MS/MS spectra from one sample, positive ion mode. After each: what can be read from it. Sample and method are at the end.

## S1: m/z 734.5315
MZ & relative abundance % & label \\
211.0906 & 1 &  \\
339.2692 & 1 & C24H35O+ \\
414.2989 & 2 &  \\
415.3044 & 1 &  \\
436.2852 & 1 &  \\
454.2919 & 19 & C26H41NNaO4+ \\
455.2997 & 5 & C26H42NNaO4+• \\
476.2700 & 1 &  \\
659.5022 & 2 & C42H68NaO4+ (C2H5NO2 lost) \\
660.5032 & 1 & C43H66NO4+ (CH7NaO2 lost) \\
716.5355 & 1 &  \\
731.4922 & 1 &  \\
732.5191 & 2 &  \\
734.5303 & 100 & precursor \\
[M+Na]+ of C44H73NO6; a weak lead is CCCCCC=CCC=CCCCCCCCC(=O)OC1CCC2(C)C(CCC3C2CC(O)C2(C)C(C(C)CCC(=O)NCC(=O)O)CCC32)C1 or something close to it. Class: Steroids and steroid derivatives. Estimated probability 0.65. Eluted at 534 s.
Possible structures for C44H73NO6 [M+Na]+ (probability): CCCCCC=CCC=CCCCCCCCC(=O)OC1CCC2(C)C(CCC3C2CC(O)C2(C)C(C(C)CCC(=O)NCC(=O)O)CCC32)C1 (65%); CCCCCC=CCC=CCCCCCCCC(=O)OC1CC2C(CCC3CC(O)CCC32C)C2CCC(C(C)CCC(=O)NCC(=O)O)C12C (in silico) (4%); none of these (31%)

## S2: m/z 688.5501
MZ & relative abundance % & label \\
115.1123 & 5 & C7H15O+ \\
158.0804 & 12 & C7H12NO3+ \\
161.1313 & 8 &  \\
201.1635 & 7 & C15H21+ \\
202.1662 & 5 &  \\
292.1911 & 5 & C17H26NO3+ \\
321.2594 & 11 & C24H33+ \\
339.2663 & 20 &  \\
414.2986 & 100 &  \\
415.3059 & 23 & C23H43O6+ \\
416.3069 & 5 &  \\
552.5338 & 13 & C35H70NO3+ (C7H4O3 lost) \\
685.4365 & 27 &  \\
686.4510 & 11 &  \\
Ion C42H74NO6+, likely [M+H]+ of C42H73NO6; structure open. Class: Steroids and steroid derivatives. This ion alone may not settle the call. Estimated probability 0.85. Eluted at 534 s.

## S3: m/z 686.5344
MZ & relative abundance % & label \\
158.0815 & 10 & C7H12NO3+ \\
161.1311 & 7 &  \\
175.1468 & 6 &  \\
201.1642 & 17 & C15H21+ \\
203.1419 & 5 &  \\
215.1797 & 15 & C16H23+ \\
229.1917 & 6 &  \\
243.1749 & 5 & C17H23O+ \\
321.2593 & 6 & C24H33+ \\
339.2681 & 29 & C24H35O+ \\
340.2732 & 8 &  \\
414.3002 & 100 & C26H40NO3+ \\
415.3012 & 17 &  \\
683.6508 & 5 &  \\
Ion C42H72NO6+, likely [M+H]+ of C42H71NO6; structure open. Class: Steroids and steroid derivatives. Estimated probability 0.89. Eluted at 530 s.
Possible structures for C42H71NO6 [M+H]+ (probability): CCCCCCC=CCCCCCCCC(=O)OC1CCC2(C)C(CCC3C2CC(O)C2(C)C(C(C)CCC(=O)NCC(=O)O)CCC32)C1 (48%); CCCCCCC=CCCCCCCCC(=O)OC1CCC2(C)C(C1)CC(O)C1C2CCC2(C)C(C(C)CCC(=O)NCC(=O)O)CCC12 (in silico) (4%); none of these (48%)
